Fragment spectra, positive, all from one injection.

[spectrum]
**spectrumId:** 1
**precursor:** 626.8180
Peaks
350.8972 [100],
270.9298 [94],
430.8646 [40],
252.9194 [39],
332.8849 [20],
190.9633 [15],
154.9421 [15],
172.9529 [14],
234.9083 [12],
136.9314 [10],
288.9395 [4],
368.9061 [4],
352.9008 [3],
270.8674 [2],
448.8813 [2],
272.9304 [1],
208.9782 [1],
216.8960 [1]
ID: Likely inorganic or metal-containing ion. (p = 0.80). Elutes at 0.4 min.

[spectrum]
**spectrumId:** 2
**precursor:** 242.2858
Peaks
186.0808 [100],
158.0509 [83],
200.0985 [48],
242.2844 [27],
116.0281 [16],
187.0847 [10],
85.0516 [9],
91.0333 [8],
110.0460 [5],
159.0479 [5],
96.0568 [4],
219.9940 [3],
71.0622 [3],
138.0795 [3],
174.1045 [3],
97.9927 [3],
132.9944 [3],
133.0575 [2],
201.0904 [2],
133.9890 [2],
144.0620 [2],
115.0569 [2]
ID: The ion is C16H36N+. Much of the strong signal is not assigned to this ion. Elutes at 4.0 min.

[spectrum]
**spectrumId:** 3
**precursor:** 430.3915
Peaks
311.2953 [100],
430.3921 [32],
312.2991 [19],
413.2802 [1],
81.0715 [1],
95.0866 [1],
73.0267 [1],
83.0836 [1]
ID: Tentatively bis(2-hydroxyethyl)-methyl-(2-octadecanoyloxyethyl)azanium, CCCCCCCCCCCCCCCCCC(=O)OCC[N+](C)(CCO)CCO or a related isomer (C25H52NO4, [M]+). (p = 0.62). Elutes at 4.4 min.
Assigned peaks: 430.3921 C25H52NO4+ precursor; 311.2953 C20H39O2+
Structure candidates, most likely first: 0.62 bis(2-hydroxyethyl)-methyl-(2-octadecanoyloxyethyl)azanium, CCCCCCCCCCCCCCCCCC(=O)OCC[N+](C)(CCO)CCO as [M]+; 0.04 2-(2-prop-2-enoxyethoxy)ethyl octadecanoate, C=CCOCCOCCOC(=O)CCCCCCCCCCCCCCCCC as [M+NH4]+; 0.03 2-[2-[2-(methylamino)ethoxy]ethoxy]ethyl octadecanoate, CCCCCCCCCCCCCCCCCC(=O)OCCOCCOCCNC as [M+H]+; 0.31 not listed

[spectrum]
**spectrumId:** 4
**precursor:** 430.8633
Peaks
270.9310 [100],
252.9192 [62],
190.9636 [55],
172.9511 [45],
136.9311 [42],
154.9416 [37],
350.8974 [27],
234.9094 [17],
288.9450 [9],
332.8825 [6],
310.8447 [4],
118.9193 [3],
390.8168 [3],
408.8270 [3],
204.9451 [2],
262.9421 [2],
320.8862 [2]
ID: Likely inorganic or metal-containing ion. (p = 0.80). Elutes at 0.5 min.

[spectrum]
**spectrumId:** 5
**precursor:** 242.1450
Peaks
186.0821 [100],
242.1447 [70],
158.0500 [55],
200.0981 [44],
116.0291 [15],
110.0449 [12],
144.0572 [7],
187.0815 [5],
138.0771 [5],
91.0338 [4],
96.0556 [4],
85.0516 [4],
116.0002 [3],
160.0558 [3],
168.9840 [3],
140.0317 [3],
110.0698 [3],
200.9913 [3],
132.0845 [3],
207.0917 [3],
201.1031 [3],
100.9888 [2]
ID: Tentatively Terbutryn, CCNc1nc(NC(C)(C)C)nc(SC)n1 (C10H19N5S, [M+H]+). Class: Triazines. (p = 0.68). Elutes at 3.3 min.
Assigned peaks: 242.1447 C10H20N5S+ precursor; 200.0981 C7H14N5S+ (C3H6 lost); 186.0821 C6H12N5S+ (C4H8 lost); 138.0771 C5H8N5+
Structure candidates for C10H19N5S [M+H]+, most likely first: 0.68 Terbutryn, CCNc1nc(NC(C)(C)C)nc(SC)n1; 0.19 Prometryn, CSc1nc(NC(C)C)nc(NC(C)C)n1; 0.13 not listed

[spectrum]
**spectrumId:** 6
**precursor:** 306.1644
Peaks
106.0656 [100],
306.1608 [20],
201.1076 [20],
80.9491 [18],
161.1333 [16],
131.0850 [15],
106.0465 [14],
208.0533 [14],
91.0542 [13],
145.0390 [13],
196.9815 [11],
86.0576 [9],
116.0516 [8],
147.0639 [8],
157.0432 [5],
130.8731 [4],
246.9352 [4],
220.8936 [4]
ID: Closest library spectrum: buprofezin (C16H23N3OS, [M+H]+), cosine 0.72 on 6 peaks; too weak to name it. Candidate ion formulas, none certain: C16H21FN3O2+ 0.84. If right, neutral C16H20FN3O2, [M+H]+. If C16H21FN3O2+: fragment formulas: 208.0533 C9H7FN3O2+, 201.1076 C14H14F+, 131.0850 C10H11+, 116.0516 C5H7FNO+, 91.0542 C7H7+. Elutes at 5.2 min.

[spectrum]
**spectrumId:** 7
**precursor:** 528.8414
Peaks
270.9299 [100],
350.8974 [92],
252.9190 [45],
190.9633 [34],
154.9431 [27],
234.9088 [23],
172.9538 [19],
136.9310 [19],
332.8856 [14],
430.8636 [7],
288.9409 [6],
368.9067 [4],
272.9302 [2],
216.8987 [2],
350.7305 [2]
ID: Likely inorganic or metal-containing ion. (p = 0.80). Elutes at 0.4 min.

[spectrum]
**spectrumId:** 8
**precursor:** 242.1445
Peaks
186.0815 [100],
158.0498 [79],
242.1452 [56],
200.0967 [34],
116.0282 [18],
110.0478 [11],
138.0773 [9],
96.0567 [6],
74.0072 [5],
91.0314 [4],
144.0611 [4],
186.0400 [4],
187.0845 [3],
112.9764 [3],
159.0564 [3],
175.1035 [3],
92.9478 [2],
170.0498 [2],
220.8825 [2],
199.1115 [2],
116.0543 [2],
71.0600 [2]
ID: Tentatively Terbutryn, CCNc1nc(NC(C)(C)C)nc(SC)n1 (C10H19N5S, [M+H]+). Class: Triazines. (p = 0.69). Elutes at 4.5 min.
Assigned peaks: 242.1452 C10H20N5S+ precursor; 200.0967 C7H14N5S+ (C3H6 lost); 186.0815 C6H12N5S+ (C4H8 lost); 138.0773 C5H8N5+; 116.0282 C3H6N3S+; 96.0567 C4H6N3+
Structure candidates for C10H19N5S [M+H]+, most likely first: 0.69 Terbutryn, CCNc1nc(NC(C)(C)C)nc(SC)n1; 0.19 Prometryn, CSc1nc(NC(C)C)nc(NC(C)C)n1; 0.12 not listed

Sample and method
MS platform: maXis
Run type: standard
Material: pesticide standard mix 10
Method: LC-MS/MS, qTOF maXis II HD
Data set: Pesticide standards on the qTOF Maxis II HD in positive and negative ionisation mode. Collected for the EU project 3D-Plant2Cells
